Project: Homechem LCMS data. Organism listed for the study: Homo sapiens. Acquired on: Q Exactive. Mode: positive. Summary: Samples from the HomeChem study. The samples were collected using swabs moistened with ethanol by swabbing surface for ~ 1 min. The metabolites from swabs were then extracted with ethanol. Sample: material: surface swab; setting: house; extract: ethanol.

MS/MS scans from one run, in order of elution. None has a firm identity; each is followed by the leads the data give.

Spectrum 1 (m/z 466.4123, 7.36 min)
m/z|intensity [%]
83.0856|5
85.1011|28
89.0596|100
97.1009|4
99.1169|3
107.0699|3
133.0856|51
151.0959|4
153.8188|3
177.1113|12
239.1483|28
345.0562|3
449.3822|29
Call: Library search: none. Formula: undetermined. Small ions: 133.0856 C6H13O3+, 89.0596 C4H9O2+, 85.1011 C6H13+, 83.0856 C6H11+. Possible markers: 133.0856 (polyethylene glycol unit), 89.0596 (polyethylene glycol unit).

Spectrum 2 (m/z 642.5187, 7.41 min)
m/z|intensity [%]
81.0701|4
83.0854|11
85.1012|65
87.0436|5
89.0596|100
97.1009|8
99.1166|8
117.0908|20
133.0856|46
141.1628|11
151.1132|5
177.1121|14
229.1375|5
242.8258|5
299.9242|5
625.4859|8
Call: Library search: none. Formula: undetermined. Small ions: 141.1628 C10H21+, 133.0856 C6H13O3+, 117.0908 C6H13O2+, 99.1166 C7H15+, 97.1009 C7H13+, 89.0596 C4H9O2+, 87.0436 C4H7O2+, 85.1012 C6H13+, 83.0854 C6H11+. Possible markers: 133.0856 (polyethylene glycol unit), 89.0596 (polyethylene glycol unit).

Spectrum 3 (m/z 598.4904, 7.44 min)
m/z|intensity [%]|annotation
83.0855|5|C6H11+
85.1011|35|C6H13+
87.0440|5|C4H7O2+
89.0596|100|
97.1010|6|C7H13+
99.1167|5|C7H15+
117.0909|14|C6H13O2+
133.0857|51|
141.1631|3|
177.1121|12|
221.1394|3|
227.7999|2|
299.2935|4|C19H39O2+
343.3212|5|
353.2077|2|
371.2276|5|C16H35O9+
581.4584|13|
598.4976|3|
Call: Tentatively CCCCCCCCCCCCCCCOCCOCCOCCOCCOCCOCCOCCOCCO or a related isomer (C31H64O9, [M+NH4]+). Class: Organooxygen compounds.
Structure candidates for C31H64O9 [M+NH4]+, most likely first: CCCCCCCCCCCCCCCOCCOCCOCCOCCOCCOCCOCCOCCO 0.68; something else 0.32

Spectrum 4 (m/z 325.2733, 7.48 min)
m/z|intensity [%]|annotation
79.0542|14|C6H7+
81.0699|100|C6H9+
83.0855|13|C6H11+
93.0697|25|C7H9+
95.0854|94|C7H11+
97.1010|12|C7H13+
107.0853|19|C8H11+
109.1010|63|C8H13+
119.0853|14|C9H11+
121.1009|38|C9H13+
123.1166|30|C9H15+
125.0958|14|C8H13O+
127.1114|39|C8H15O+ loss of C12H22O2
135.1166|31|C10H15+ loss of C10H22O3
139.1114|16|C9H15O+ loss of C11H22O2
141.1272|29|C9H17O+ loss of C11H20O2
153.1271|12|C10H17O+ loss of C10H20O2
169.1220|81|C10H17O2+ loss of C10H20O
183.1376|46|C11H19O2+ loss of C9H18O
251.2367|15|C17H31O+ loss of C3H6O2
261.2206|20|C18H29O+ loss of C2H8O2
279.2313|100|C18H31O2+ loss of C2H6O
Call: Ion C20H37O3+, likely [M+H]+ of C20H36O3; structure open. Class: Fatty Acyls.

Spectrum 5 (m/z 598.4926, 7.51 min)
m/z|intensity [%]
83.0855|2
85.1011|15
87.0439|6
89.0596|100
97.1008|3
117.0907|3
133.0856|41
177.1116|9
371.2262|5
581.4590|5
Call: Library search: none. Formula: undetermined. Small ions: 133.0856 C6H13O3+, 89.0596 C4H9O2+, 87.0439 C4H7O2+, 85.1011 C6H13+. Possible markers: 133.0856 (polyethylene glycol unit), 89.0596 (polyethylene glycol unit).

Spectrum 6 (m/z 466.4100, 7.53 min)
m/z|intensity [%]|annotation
83.0854|8|C6H11+
85.1010|45|C6H13+
87.0442|8|C4H7O2+
89.0596|100|
97.1010|6|C7H13+
117.0908|7|C6H13O2+
133.0856|37|
177.1124|5|
239.1483|18|C10H23O6+
315.2892|11|
449.3835|35|C25H53O6+ loss of NH3
Call: Tentatively CCCCCCCCCCCCCCCOCCOCCOCCOCCOCCO or a related isomer (C25H52O6, [M+NH4]+). Class: Organooxygen compounds.
Structure candidates for C25H52O6 [M+NH4]+, most likely first: CCCCCCCCCCCCCCCOCCOCCOCCOCCOCCO 0.53; something else 0.47

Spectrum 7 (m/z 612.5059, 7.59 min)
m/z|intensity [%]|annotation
83.0856|6|C6H11+
85.1011|41|C6H13+
87.0441|8|C4H7O2+
87.0802|4|
89.0596|100|
97.9988|4|
111.1171|5|C8H15+
117.0905|5|C6H13O2+
131.1063|14|C7H15O2+
133.0850|5|
149.1191|4|
177.1119|9|
199.1328|5|C11H19O3+
257.2476|27|C16H33O2+
426.7753|4|
487.6539|4|
Call: Tentatively CCCCCCCCCCCCCCCCOCCOCCOCCOCCOCCOCCOCCOCCO or a related isomer (C32H66O9, [M+NH4]+). Class: Organooxygen compounds.

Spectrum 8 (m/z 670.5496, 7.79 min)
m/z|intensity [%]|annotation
85.1012|36|C6H13+
87.0437|7|C4H7O2+
89.0596|100|
97.1009|9|C7H13+
111.1170|6|C8H15+
117.0902|5|C6H13O2+
131.1062|13|C7H15O2+
132.9509|6|
133.0861|7|
177.1116|11|
248.8913|6|
257.2471|20|C16H33O2+
360.4102|6|
517.9434|5|
Call: Tentatively CCCCCCCCCCCCCCOCC(C)OCC(C)OCC(C)OCCOCCOCCOCCOCCOCCO or a related isomer (C35H72O10, [M+NH4]+). Class: Organooxygen compounds.

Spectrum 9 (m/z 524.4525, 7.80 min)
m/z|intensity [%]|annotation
83.0854|8|C6H11+
85.1010|100|C6H13+
89.0597|27|
97.1013|7|C7H13+
99.1168|7|C7H15+
117.0908|36|C6H13O2+
141.1633|13|C10H21+
211.1211|6|
380.8217|6|
507.4237|9|C28H59O7+ loss of NH3
Call: Ion C28H62NO7+, likely [M+NH4]+ of C28H58O7; structure open. Class: Organooxygen compounds. This scan alone may not settle the call.
Structure candidates for C28H58O7 [M+NH4]+, most likely first: CCCCCCCCCCOCC(C)OCC(C)OCC(C)OCC(C)OCC(C)OCC(C)O (in silico) 0.09; CCCCCCCCCCCCCCCCOCCOCCOCCOCCOCCOCCO 0.04; CCCCCCCCCCCCCOCC(C)OCC(C)OCC(C)OCCOCCOCCO 0.03; something else 0.84

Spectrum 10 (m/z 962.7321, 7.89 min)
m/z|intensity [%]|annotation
89.0595|17|C4H9O2+
97.1010|6|C7H13+
101.0956|5|C6H13O+
115.1115|30|C7H15O+
117.0908|20|C6H13O2+
133.0855|9|C6H13O3+
173.1532|29|C10H21O2+
174.0734|5|
311.2939|100|C20H39O2+
Call: Ion formula probably C49H104NO16+. This scan alone may not settle the call.

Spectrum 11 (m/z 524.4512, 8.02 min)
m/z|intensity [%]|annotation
83.0854|4|C6H11+
85.1011|21|C6H13+
89.0596|100|
97.1012|3|
111.1164|4|
133.0856|49|
177.1117|10|
283.1743|12|C12H27O7+
306.8577|3|
313.3076|6|
507.4224|20|C28H59O7+ loss of NH3
Call: Tentatively CCCCCCCCCCCCCCCCOCCOCCOCCOCCOCCOCCO or a related isomer (C28H58O7, [M+NH4]+). Class: Organooxygen compounds.
Structure candidates for C28H58O7 [M+NH4]+, most likely first: CCCCCCCCCCCCCCCCOCCOCCOCCOCCOCCOCCO 0.56; something else 0.44

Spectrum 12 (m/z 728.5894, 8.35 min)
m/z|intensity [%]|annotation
85.1011|27|C6H13+
87.0441|7|C4H7O2+
89.0596|100|
97.1011|7|C7H13+
99.1166|5|C7H15+
107.9406|4|
117.0908|9|C6H13O2+
133.0856|45|
177.1113|14|
229.1904|5|
387.7164|6|
639.4213|7|
Call: Tentatively CCCCCCCCCCCCCCCCCCOCCOCCOCCOCCOCCOCCOCCOCCOCCOCCO or a related isomer (C38H78O11, [M+NH4]+). Class: Organooxygen compounds.
Structure candidates for C38H78O11 [M+NH4]+, most likely first: CCCCCCCCCCCCCCCCCCOCCOCCOCCOCCOCCOCCOCCOCCOCCOCCO 0.51; something else 0.49

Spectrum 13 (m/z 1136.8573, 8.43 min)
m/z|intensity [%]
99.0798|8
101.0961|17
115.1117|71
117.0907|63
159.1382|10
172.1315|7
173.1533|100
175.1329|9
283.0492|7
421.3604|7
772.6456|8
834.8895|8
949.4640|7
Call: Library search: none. Formula: undetermined. Small ions: 173.1533 C10H21O2+, 159.1382 C9H19O2+, 117.0907 C6H13O2+, 115.1117 C7H15O+, 101.0961 C6H13O+.

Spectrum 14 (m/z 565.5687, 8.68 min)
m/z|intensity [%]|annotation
227.8033|3|
281.2955|26|C18H37N2+
282.2786|92|C18H36NO+
299.3055|10|C18H39N2O+
309.3260|20|C20H41N2+
310.3098|100|C20H40NO+
327.3370|13|C20H43N2O+
398.2135|3|
565.5646|10|C36H73N2O2+ (precursor)
Call: [M+H]+ of C36H72N2O2; probably N-[2-(hexadecanoylamino)ethyl]octadecanamide, CCCCCCCCCCCCCCCCCC(=O)NCCNC(=O)CCCCCCCCCCCCCCC or a near isomer. Class: Fatty Acyls.
Structure candidates for C36H72N2O2 [M+H]+, most likely first: N-[2-(hexadecanoylamino)ethyl]octadecanamide, CCCCCCCCCCCCCCCCCC(=O)NCCNC(=O)CCCCCCCCCCCCCCC 0.73; something else 0.27

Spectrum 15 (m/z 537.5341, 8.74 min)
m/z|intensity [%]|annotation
281.2945|26|C18H37N2+
282.2785|100|C18H36NO+
299.3052|17|C18H39N2O+
537.5333|7|C34H69N2O2+ (precursor)
Call: [M+H]+ of C34H68N2O2; probably N-[2-(hexadecanoylamino)ethyl]hexadecanamide, CCCCCCCCCCCCCCCC(=O)NCCNC(=O)CCCCCCCCCCCCCCC or a near isomer. Class: Fatty Acyls.
Structure candidates for C34H68N2O2 [M+H]+, most likely first: N-[2-(hexadecanoylamino)ethyl]hexadecanamide, CCCCCCCCCCCCCCCC(=O)NCCNC(=O)CCCCCCCCCCCCCCC 0.73; 2-hexyl-N-[2-(2-hexyldecanoylamino)ethyl]decanamide, CCCCCCCCC(CCCCCC)C(=O)NCCNC(=O)C(CCCCCC)CCCCCCCC 0.04; something else 0.23
